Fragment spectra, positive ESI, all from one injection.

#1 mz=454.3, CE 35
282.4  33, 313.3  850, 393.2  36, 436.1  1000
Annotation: Tentative composition C21H45NO7P+. This scan alone may not settle the call. tR 40.1 min.

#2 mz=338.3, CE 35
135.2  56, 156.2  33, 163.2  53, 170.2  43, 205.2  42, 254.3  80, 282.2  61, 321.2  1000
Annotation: The ion is C22H44NO+. This scan alone may not settle the call. tR 41.1 min.

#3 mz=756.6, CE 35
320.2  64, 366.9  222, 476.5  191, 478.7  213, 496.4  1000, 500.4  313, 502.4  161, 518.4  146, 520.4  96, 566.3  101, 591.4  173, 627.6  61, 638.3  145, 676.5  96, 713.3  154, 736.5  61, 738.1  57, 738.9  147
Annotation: Tentative composition C42H79NO8P+. This scan alone may not settle the call. Estimated probability 0.73. tR 41.2 min.

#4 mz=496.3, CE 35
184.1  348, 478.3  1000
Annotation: Tentative composition C24H51NO7P+. tR 42.8 min.

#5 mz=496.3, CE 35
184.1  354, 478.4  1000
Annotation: Tentative composition C24H51NO7P+. tR 42.9 min.

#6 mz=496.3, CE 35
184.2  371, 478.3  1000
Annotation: Tentative composition C24H51NO7P+. This scan alone may not settle the call. tR 42.9 min.

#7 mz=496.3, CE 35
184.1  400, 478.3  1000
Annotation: Tentative composition C24H51NO7P+. This scan alone may not settle the call. tR 42.9 min.

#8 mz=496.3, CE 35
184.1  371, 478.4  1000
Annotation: Tentative composition C24H51NO7P+. This scan alone may not settle the call. tR 43.0 min.

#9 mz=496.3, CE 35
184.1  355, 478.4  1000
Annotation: Tentative composition C24H51NO7P+. This scan alone may not settle the call. tR 43.0 min.

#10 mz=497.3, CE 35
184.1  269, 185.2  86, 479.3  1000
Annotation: Tentative composition C24H51NO7P+. The selected precursor is its M+1 isotope peak. tR 43.0 min.

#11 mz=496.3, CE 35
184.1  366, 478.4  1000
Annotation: Tentative composition C24H51NO7P+. This scan alone may not settle the call. tR 43.0 min.

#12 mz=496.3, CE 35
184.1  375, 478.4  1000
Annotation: The ion is C24H51NO7P+. This scan alone may not settle the call. tR 43.1 min.

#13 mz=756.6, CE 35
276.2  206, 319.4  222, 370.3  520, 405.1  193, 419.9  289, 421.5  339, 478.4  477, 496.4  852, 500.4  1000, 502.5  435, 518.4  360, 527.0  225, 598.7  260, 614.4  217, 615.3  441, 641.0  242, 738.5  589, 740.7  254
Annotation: Tentative composition C42H79NO8P+. tR 43.9 min.

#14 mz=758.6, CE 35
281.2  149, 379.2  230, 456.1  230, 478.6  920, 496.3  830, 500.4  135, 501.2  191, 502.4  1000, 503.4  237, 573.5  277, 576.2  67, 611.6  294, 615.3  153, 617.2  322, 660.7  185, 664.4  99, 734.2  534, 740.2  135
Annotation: Tentative composition C42H81NO8P+. This scan alone may not settle the call. tR 45.4 min.

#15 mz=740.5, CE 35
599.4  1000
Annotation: Tentative composition C41H75NO8P+. This scan alone may not settle the call. Estimated probability 0.70. tR 46.2 min.

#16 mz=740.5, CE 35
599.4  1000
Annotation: Tentative composition C41H75NO8P+. This scan alone may not settle the call. Estimated probability 0.70. tR 46.3 min.

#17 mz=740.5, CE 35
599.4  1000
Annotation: Tentative composition C41H75NO8P+. This scan alone may not settle the call. Estimated probability 0.70. tR 46.3 min.

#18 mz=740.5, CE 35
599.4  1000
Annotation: Tentative composition C41H75NO8P+. This scan alone may not settle the call. Estimated probability 0.70. tR 46.4 min.

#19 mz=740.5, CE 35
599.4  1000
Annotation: Tentative composition C41H75NO8P+. This scan alone may not settle the call. Estimated probability 0.70. tR 46.5 min.

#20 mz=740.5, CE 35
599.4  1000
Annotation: Tentative composition C39H76NNaO8P+. This ion alone may not settle the call. tR 46.6 min.

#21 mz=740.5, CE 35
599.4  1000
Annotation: Tentatively the lipid PE 34:1 (C39H76NO8P, [M+Na]+). This ion alone may not settle the call. Estimated probability 0.61. tR 46.7 min.

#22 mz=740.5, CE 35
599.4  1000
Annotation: Tentatively the lipid PE 34:1 (C39H76NO8P, [M+Na]+). This ion alone may not settle the call. Estimated probability 0.64. tR 46.8 min.

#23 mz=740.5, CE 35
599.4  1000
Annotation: Tentatively the lipid PE 34:1 (C39H76NO8P, [M+Na]+). This ion alone may not settle the call. Estimated probability 0.64. tR 46.8 min.

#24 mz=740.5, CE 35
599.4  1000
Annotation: Tentatively the lipid PE 34:1 (C39H76NO8P, [M+Na]+). This ion alone may not settle the call. Estimated probability 0.64. tR 46.9 min.

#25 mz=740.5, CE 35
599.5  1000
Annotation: Tentative composition C39H76NNaO8P+. This ion alone may not settle the call. Estimated probability 0.66. tR 47.0 min.

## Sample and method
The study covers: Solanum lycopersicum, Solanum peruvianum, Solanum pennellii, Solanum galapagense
Acquired on: LTQ-FT (Thermo Fisher Scientific)
Sample: tissue: fruit; organism: Solanum peruvianum; cultivar: LA3858
Study: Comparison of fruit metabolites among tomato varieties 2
